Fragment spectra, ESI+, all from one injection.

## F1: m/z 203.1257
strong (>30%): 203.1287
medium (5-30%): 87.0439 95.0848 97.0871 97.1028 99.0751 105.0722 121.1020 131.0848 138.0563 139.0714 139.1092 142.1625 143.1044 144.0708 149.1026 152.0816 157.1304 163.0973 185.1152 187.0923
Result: Precursor loses H2O to 185.1152, C2H4O2 to 143.1044, CH2O2 + H2O to 139.1092. Ion formula C10H19O4+; adduct and structure open. This scan alone may not settle the call. Eluted at 3.5 min.

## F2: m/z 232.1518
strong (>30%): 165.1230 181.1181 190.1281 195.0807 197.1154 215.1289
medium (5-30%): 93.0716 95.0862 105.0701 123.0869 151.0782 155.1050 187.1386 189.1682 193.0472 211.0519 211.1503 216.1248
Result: Precursor loses H2O + NH3 to 197.1154. Tentative composition C11H22NO4+. This scan alone may not settle the call. Some main peaks are unassigned, so the spectrum may be mixed. Eluted at 3.5 min.

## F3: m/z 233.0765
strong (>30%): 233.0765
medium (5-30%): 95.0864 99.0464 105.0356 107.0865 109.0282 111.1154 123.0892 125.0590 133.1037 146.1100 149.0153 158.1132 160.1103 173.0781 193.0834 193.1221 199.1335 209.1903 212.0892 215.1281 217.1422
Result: Tentative composition C11H14NaO4+. This ion alone may not settle the call. Eluted at 3.5 min.

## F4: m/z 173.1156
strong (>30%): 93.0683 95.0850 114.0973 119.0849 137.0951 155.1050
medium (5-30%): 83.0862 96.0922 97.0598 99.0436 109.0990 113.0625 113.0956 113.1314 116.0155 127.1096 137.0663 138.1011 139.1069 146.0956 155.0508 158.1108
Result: Precursor loses H2O to 155.1050, 2 H2O to 137.0951, 3 H2O to 119.0849, CH2O2 + H2O to 109.0990. Tentative composition C9H17O3+. Eluted at 3.6 min.

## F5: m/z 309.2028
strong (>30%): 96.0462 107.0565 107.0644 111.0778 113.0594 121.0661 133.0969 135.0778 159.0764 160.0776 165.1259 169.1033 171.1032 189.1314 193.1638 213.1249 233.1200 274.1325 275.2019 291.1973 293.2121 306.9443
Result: Tentative composition C18H29O4+. This scan alone may not settle the call. Eluted at 3.6 min.

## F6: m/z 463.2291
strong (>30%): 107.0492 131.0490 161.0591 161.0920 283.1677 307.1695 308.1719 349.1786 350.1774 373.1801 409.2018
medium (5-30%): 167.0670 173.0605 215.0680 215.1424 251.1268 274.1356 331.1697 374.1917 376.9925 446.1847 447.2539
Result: Precursor loses 3 H2O to 409.2018, C6H12O6 to 283.1677. Tentative composition C25H35O8+. This scan alone may not settle the call. Eluted at 3.6 min.

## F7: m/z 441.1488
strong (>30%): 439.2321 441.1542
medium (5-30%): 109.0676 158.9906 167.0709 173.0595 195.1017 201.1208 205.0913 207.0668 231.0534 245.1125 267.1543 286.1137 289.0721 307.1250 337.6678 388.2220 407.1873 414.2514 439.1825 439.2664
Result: Tentative composition C22H26NaO8+. This ion alone may not settle the call. Some main peaks are unassigned, so the spectrum may be mixed. Eluted at 3.6 min.

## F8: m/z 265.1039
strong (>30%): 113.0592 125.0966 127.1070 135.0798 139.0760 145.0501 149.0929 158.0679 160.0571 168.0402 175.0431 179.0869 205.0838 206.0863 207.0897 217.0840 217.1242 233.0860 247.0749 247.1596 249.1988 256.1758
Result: Precursor loses C2H4O2 to 205.0838. Tentative composition C14H17O5+. This scan alone may not settle the call. Eluted at 3.6 min.

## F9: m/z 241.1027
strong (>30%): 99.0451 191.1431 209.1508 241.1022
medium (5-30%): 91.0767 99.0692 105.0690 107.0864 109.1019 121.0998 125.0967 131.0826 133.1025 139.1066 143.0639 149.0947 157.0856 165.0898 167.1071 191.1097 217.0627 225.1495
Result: Fragments with one fitting formula: 109.1019 C8H13+, 107.0864 C8H11+. No formula scored well. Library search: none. Eluted at 3.7 min.

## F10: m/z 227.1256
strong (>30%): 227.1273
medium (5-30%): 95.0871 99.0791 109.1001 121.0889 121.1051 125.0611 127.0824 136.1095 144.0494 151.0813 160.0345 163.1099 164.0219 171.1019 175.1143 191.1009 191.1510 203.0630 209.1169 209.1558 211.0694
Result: Precursor loses H2O to 209.1169, CH2O2 + H2O to 163.1099. Ion formula C12H19O4+; adduct and structure open. This scan alone may not settle the call. Eluted at 3.7 min.

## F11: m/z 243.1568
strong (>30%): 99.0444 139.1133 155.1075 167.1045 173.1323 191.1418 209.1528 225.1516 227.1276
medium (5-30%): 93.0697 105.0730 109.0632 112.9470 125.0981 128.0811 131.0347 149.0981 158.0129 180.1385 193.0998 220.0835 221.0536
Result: Tentative composition C13H23O4+. This scan alone may not settle the call. Eluted at 3.7 min.

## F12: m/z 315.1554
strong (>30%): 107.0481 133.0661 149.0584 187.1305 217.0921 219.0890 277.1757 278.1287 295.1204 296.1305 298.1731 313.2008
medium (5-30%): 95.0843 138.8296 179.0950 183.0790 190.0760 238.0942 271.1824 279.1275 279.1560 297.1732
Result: Tentative composition C19H23O4+. This scan alone may not settle the call. Some main peaks are unassigned, so the spectrum may be mixed. Eluted at 3.7 min.

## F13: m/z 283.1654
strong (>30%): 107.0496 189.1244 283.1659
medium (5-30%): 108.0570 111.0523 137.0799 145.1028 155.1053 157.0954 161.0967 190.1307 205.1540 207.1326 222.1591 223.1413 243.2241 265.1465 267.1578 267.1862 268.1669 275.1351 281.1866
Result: Tentative composition C19H23O2+. This scan alone may not settle the call. Some main peaks are unassigned, so the spectrum may be mixed. Eluted at 3.7 min.

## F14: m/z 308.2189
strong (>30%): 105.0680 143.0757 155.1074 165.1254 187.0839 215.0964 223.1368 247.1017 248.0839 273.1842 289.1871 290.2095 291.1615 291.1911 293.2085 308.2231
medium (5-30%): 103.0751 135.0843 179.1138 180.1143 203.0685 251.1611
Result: Precursor loses NH3 to 291.1911, H2O to 290.2095, H2O + NH3 to 273.1842. Tentative composition C18H30NO3+. This scan alone may not settle the call. Some main peaks are unassigned, so the spectrum may be mixed. Eluted at 3.7 min.

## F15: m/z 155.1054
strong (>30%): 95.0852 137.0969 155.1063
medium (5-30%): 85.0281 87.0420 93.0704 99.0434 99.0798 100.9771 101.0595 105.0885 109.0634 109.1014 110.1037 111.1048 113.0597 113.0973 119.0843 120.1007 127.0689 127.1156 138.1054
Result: Precursor loses 2 H2O to 119.0843, CH2O2 to 109.1014, C4H8 to 99.0434, C2H4O2 to 95.0852. Ion C9H15O2+, likely [M+H]+ of C9H14O2; structure open. This scan alone may not settle the call. Eluted at 3.7 min.
Candidates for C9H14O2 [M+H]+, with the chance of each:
- 5-pent-1-enyloxolan-2-one, CCCC=CC1CCC(=O)O1: 0.13
- 5-(3-methylbut-1-enyl)oxolan-2-one, CC(C)C=CC1CCC(=O)O1: 0.04
- something else: 0.83

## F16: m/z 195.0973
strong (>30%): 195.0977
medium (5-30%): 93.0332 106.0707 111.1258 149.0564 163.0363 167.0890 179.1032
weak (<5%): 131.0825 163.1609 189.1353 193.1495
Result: Precursor loses C2H6O to 149.0564, CH2O2 + H2O to 131.0825. Tentative composition C9H16NaO3+. This scan alone may not settle the call. Eluted at 3.7 min.

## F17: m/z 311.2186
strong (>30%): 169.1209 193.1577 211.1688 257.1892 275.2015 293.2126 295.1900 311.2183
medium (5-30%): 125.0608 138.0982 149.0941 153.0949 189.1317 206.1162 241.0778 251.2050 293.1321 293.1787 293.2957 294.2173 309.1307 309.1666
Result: Precursor loses 3 H2O to 257.1892. Tentative composition C18H31O4+. This scan alone may not settle the call. Eluted at 3.8 min.

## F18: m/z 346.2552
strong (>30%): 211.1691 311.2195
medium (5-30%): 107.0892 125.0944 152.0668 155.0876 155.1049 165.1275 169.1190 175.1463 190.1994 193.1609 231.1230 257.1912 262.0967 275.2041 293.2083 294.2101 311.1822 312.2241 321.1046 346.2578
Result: Precursor loses H2O + NH3 to 311.2195. Tentative composition C18H36NO5+. This scan alone may not settle the call. Eluted at 3.8 min.
Candidates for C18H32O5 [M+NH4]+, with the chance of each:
- CCCCCC1CCCCCC(O)CC(O)C(O)C=CC(=O)O1: 0.12
- something else: 0.88

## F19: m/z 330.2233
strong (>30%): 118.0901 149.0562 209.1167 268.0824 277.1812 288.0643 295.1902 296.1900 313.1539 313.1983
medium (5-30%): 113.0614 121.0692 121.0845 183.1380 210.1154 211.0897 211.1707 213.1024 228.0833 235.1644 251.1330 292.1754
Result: Precursor loses NH3 to 313.1983. Tentative composition C17H32NO5+. This scan alone may not settle the call. Some main peaks are unassigned, so the spectrum may be mixed. Eluted at 3.8 min.

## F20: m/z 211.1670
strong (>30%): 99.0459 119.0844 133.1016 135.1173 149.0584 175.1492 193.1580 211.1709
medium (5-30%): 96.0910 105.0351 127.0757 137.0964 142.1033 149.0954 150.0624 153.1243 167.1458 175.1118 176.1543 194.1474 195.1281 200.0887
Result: Precursor loses H2O to 193.1580. Ion formula C13H23O2+; adduct and structure open. This scan alone may not settle the call. Eluted at 3.9 min.

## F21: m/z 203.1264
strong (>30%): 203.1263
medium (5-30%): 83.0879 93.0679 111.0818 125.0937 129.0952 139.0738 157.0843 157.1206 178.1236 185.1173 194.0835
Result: Precursor loses H2O to 185.1173, CH2O2 to 157.1206, C2H6O to 157.0843. Ion C10H19O4+, likely [M+H]+ of C10H18O4; structure open. Eluted at 3.9 min.

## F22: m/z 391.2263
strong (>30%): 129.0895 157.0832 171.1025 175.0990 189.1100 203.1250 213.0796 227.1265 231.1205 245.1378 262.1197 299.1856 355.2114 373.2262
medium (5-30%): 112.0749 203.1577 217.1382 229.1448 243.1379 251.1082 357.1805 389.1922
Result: [M+H]+ of C20H32F2O5; best candidate, uncertain: Lubiprostone, CCCCC(F)(F)C1(O)CCC2C(CC(=O)C2CCCCCCC(=O)O)O1. Eluted at 3.9 min.
Candidates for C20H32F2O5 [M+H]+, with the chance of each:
- Lubiprostone, CCCCC(F)(F)C1(O)CCC2C(CC(=O)C2CCCCCCC(=O)O)O1: 0.58
- something else: 0.42

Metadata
Acquired on: maXis
Method: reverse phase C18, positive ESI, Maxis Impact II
Run type: blank
Title: Lululemon clothes study
